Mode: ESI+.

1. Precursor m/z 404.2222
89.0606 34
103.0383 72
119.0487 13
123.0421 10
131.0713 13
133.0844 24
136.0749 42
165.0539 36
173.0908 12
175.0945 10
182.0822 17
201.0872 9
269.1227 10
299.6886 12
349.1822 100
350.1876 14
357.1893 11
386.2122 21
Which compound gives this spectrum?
Losses from the precursor: H2O to 386.2122. Low-mass fragments fit 173.0908 C7H13N2O3+, 103.0383 C4H7O3+. Retention 2.9 min.

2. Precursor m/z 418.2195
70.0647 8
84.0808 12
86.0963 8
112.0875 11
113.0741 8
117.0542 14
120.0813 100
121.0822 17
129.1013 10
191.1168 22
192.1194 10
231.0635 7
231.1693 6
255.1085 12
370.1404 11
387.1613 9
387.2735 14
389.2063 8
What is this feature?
Low-mass fragments fit 117.0542 C5H9O3+, 86.0963 C5H12N+, 84.0808 C5H10N+, 70.0647 C4H8N+. Retention 3.2 min.

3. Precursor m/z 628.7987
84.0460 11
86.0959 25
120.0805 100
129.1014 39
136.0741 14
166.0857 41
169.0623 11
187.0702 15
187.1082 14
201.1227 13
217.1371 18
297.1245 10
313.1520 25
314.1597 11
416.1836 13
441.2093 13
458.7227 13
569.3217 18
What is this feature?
Low-mass fragments fit 120.0805 C8H10N+, 86.0959 C5H12N+. Possible markers: 120.0805 (phenylalanine immonium), 86.0959 (leucine or isoleucine immonium). Retention 3.5 min.

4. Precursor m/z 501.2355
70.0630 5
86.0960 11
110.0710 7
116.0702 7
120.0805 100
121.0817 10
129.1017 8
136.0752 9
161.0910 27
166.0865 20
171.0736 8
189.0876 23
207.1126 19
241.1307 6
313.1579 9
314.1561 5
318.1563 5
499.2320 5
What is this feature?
Low-mass fragments fit 166.0865 C9H12NO2+, 161.0910 C6H13N2O3+, 136.0752 C8H10NO+, 120.0805 C8H10N+, 116.0702 C5H10NO2+, 110.0710 C5H8N3+, 86.0960 C5H12N+. Possible markers: 120.0805 (phenylalanine immonium). Retention 3.5 min.

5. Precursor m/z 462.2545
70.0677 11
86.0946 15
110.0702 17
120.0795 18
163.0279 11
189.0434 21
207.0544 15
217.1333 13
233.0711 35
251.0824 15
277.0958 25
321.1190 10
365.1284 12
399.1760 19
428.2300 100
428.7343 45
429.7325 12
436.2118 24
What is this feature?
Low-mass fragments fit 110.0702 C5H8N3+. Possible markers: 110.0702 (histidine immonium). Retention 3.7 min.

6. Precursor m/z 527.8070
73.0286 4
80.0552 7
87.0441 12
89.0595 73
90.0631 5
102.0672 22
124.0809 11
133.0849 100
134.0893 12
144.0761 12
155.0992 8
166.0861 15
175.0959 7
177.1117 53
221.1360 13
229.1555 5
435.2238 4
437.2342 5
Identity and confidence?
Low-mass fragments fit 144.0761 C5H10N3O2+, 89.0595 C4H9O2+, 87.0441 C4H7O2+. Possible markers: 89.0595 (polyethylene glycol unit). Retention 4.0 min.

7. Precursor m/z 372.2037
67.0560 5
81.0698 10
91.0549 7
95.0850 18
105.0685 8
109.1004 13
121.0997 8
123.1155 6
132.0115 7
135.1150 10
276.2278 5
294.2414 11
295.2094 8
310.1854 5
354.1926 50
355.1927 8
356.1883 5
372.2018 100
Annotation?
Losses from the precursor: H2O to 354.1926. Low-mass fragments fit 109.1004 C8H13+, 95.0850 C7H11+, 81.0698 C6H9+. Candidate ion formulas, none certain: C17H31N3O4P+ (51% of fragment height). Retention 5.3 min.

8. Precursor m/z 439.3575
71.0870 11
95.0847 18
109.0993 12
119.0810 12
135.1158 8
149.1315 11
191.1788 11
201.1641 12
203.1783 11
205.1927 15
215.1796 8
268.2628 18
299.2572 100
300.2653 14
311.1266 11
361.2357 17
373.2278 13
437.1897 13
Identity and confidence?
Low-mass fragments fit 149.1315 C11H17+, 135.1158 C10H15+, 119.0810 C4H11N2O2+, 95.0847 C7H11+. Retention 6.0 min.

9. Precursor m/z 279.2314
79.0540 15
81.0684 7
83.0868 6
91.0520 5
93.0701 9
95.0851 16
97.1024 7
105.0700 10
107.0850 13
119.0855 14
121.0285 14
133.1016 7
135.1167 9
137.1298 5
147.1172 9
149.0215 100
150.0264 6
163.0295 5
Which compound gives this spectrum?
The ion is C18H31O2+. This scan alone may not settle the call. Some main peaks are unassigned, so the spectrum may be mixed. Retention 6.8 min.

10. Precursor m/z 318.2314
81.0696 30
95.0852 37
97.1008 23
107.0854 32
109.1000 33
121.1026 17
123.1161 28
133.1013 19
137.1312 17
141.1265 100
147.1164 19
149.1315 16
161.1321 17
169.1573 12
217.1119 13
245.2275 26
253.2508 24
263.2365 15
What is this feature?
Low-mass fragments fit 123.1161 C9H15+, 107.0854 C8H11+, 97.1008 C7H13+, 95.0852 C7H11+, 81.0696 C6H9+. Retention 7.3 min.

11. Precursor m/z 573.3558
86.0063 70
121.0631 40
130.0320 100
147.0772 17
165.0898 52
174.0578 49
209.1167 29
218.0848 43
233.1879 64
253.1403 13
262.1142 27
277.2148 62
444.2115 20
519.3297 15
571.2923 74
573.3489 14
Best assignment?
Ion C29H53N2O7S+, likely [M+NH4]+ of C29H49NO7S; structure open. Retention 7.4 min.
Annotated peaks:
  86.0063 C3H4NS+
  130.0320 C5H8NOS+
  165.0898 C10H13O2+
  174.0578 C7H12NO2S+
  209.1167 C12H17O3+
  218.0848 C9H16NO3S+
  277.2148 C18H29O2+
  573.3489 C29H53N2O7S+ (precursor)

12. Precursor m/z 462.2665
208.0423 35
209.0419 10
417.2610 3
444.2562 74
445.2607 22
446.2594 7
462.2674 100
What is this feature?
Losses from the precursor: H2O to 444.2562. Candidate ion formulas, none certain: C26H40NO4S+ (66% of fragment height). Top candidate: [M+H]+ of C26H39NO4S. Assuming C26H40NO4S+: assigned ions: 444.2562 C26H38NO3S+, 209.0419 C14H9S+, 208.0423 C10H10NO2S+. Retention 7.5 min.

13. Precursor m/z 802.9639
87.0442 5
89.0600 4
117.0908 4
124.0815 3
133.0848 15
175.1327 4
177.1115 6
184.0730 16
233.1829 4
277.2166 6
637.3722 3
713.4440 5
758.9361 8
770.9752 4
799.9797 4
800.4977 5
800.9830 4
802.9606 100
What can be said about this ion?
Low-mass fragments fit 117.0908 C6H13O2+, 89.0600 C4H9O2+, 87.0442 C4H7O2+. Possible markers: 89.0600 (polyethylene glycol unit). Retention 8.8 min.

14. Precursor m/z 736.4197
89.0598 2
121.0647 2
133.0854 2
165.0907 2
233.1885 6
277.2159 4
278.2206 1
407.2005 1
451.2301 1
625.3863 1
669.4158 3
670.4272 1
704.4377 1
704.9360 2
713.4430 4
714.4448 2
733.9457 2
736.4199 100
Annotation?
Low-mass fragments fit 133.0854 C6H13O3+, 121.0647 C8H9O+, 89.0598 C4H9O2+. Possible markers: 133.0854 (polyethylene glycol unit), 89.0598 (polyethylene glycol unit). Retention 8.8 min.

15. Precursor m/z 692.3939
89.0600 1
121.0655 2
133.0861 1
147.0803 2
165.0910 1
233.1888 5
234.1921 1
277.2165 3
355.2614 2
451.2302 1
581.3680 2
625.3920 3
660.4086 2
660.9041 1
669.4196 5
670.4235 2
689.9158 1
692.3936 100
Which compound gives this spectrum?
Low-mass fragments fit 165.0910 C10H13O2+, 133.0861 C6H13O3+, 89.0600 C4H9O2+. Possible markers: 133.0861 (polyethylene glycol unit), 89.0600 (polyethylene glycol unit). Retention 8.9 min.

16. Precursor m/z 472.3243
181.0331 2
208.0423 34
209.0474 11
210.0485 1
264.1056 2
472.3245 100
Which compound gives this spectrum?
Candidate ion formulas, none certain: C23H47NNaO7+ (86% of fragment height). Retention 10.4 min.

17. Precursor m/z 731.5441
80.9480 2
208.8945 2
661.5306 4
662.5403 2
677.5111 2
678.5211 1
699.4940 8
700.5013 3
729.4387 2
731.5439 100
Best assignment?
Losses from the precursor: CH5N to 700.5013, 3 H2O to 677.5111. Retention 10.4 min.

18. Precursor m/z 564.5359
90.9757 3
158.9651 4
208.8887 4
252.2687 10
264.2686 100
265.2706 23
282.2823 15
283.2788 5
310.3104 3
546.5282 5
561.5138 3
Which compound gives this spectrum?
A weak lead: Cer 36:2;O2, C36H69NO3, [M+H]+. Retention 10.7 min.
Annotated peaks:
  252.2687 C17H34N+
  264.2686 C18H34N+

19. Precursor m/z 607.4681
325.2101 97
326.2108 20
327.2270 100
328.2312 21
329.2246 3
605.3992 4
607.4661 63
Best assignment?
The ion is C38H64NaO4+. This scan alone may not settle the call. Retention 10.8 min.

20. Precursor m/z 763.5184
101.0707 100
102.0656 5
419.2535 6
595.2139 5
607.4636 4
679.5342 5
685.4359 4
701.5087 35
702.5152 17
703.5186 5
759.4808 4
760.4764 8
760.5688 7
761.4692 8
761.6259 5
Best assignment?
Low-mass fragments fit 102.0656 C3H8N3O+, 101.0707 C4H9N2O+. Retention 10.9 min.

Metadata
Source: Homo sapiens
Acquired on: maXis
Preparation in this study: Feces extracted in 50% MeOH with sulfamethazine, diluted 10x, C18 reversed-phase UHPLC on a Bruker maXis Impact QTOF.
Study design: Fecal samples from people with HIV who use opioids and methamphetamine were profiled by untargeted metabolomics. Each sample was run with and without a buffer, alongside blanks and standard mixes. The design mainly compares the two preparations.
Sample metadata: clinical group: HIV infection with opioid and methamphetamine addiction; extract: 50% methanol; method: C18 RP-UHPLC, Bruker maXis Impact; treatment: with buffer; material: feces
Project: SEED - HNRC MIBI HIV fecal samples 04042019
Tags: CMI, SEED, HIV, fecal, Human
